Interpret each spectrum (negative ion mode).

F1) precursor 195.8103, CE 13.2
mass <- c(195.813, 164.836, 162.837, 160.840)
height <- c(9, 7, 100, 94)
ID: Likely inorganic or metal-containing ion. Estimated probability 0.80. Retention 549 s.

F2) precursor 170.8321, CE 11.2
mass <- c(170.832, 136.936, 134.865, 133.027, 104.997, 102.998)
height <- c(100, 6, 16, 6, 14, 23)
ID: Likely inorganic or metal-containing ion. A better scan would help confirm this. Estimated probability 0.78. Retention 608 s.

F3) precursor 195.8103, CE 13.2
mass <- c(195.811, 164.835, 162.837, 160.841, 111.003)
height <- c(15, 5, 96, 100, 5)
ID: Likely inorganic or metal-containing ion. Estimated probability 0.80. Retention 703 s.

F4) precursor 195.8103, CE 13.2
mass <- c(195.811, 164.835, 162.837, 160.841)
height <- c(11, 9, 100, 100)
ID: Likely inorganic or metal-containing ion. Estimated probability 0.80. Retention 584 s.

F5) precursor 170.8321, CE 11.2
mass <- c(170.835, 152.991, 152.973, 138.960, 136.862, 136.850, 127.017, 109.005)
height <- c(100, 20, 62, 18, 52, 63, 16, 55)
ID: Likely inorganic or metal-containing ion. A better scan would help confirm this. Estimated probability 0.78. Retention 691 s.

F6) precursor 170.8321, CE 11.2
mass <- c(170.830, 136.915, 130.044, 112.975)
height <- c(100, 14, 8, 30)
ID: Likely inorganic or metal-containing ion. A better scan would help confirm this. Estimated probability 0.78. Retention 540 s.

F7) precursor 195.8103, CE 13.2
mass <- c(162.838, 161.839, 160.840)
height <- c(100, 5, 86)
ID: Likely inorganic or metal-containing ion. Estimated probability 0.80. Retention 655 s.

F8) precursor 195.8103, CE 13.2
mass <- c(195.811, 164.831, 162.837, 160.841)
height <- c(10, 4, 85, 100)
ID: Likely inorganic or metal-containing ion. Estimated probability 0.80. Retention 608 s.

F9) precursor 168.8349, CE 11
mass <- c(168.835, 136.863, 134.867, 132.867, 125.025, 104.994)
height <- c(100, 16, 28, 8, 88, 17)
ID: Likely inorganic or metal-containing ion. A better scan would help confirm this. Estimated probability 0.78. Retention 597 s.

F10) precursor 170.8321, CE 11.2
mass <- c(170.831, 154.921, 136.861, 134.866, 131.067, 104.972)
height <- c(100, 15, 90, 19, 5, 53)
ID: Likely inorganic or metal-containing ion. Estimated probability 0.80. Retention 656 s.

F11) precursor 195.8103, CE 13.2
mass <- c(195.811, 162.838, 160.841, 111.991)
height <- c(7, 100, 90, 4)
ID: Likely inorganic or metal-containing ion. Estimated probability 0.80. Retention 667 s.

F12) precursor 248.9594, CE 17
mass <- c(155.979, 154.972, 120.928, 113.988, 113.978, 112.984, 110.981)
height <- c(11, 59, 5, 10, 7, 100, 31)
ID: Likely inorganic or metal-containing ion. Estimated probability 0.80. Retention 536 s.

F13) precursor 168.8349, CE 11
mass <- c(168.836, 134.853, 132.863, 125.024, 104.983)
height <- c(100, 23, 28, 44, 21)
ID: Likely inorganic or metal-containing ion. A better scan would help confirm this. Estimated probability 0.78. Retention 586 s.

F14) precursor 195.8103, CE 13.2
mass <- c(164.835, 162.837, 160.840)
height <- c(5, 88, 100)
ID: Likely inorganic or metal-containing ion. Estimated probability 0.80. Retention 596 s.

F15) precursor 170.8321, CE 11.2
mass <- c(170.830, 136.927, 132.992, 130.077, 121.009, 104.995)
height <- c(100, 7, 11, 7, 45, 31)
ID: Likely inorganic or metal-containing ion. A better scan would help confirm this. Estimated probability 0.78. Retention 668 s.

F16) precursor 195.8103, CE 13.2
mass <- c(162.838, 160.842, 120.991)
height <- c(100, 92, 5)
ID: Likely inorganic or metal-containing ion. Estimated probability 0.80. Retention 726 s.

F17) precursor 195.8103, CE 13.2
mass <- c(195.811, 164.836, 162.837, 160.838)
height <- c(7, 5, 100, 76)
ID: Likely inorganic or metal-containing ion. Estimated probability 0.80. Retention 690 s.

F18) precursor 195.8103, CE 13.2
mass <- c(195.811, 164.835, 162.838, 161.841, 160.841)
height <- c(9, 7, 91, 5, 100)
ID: Likely inorganic or metal-containing ion. Estimated probability 0.80. Retention 574 s.

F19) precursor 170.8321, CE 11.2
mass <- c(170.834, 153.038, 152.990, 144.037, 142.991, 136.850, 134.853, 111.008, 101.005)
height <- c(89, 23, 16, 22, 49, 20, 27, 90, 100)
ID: Likely inorganic or metal-containing ion. A better scan would help confirm this. Estimated probability 0.78. Retention 644 s.

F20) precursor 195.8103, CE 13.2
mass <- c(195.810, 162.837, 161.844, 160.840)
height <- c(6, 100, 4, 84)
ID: Likely inorganic or metal-containing ion. Estimated probability 0.80. Retention 632 s.

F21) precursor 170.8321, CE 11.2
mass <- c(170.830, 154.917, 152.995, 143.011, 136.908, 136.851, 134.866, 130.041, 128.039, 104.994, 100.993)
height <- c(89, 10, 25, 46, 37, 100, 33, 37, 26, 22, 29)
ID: Likely inorganic or metal-containing ion. A better scan would help confirm this. Estimated probability 0.78. Retention 703 s.

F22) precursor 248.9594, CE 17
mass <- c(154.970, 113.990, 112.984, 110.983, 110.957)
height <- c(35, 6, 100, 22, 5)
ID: Likely inorganic or metal-containing ion. Estimated probability 0.80. Retention 560 s.

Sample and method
Organism or sample type: Homo sapiens
MS platform: Agilent 6550 QTOF
Method: HILIC negative mode
Material: follicular fluid
Run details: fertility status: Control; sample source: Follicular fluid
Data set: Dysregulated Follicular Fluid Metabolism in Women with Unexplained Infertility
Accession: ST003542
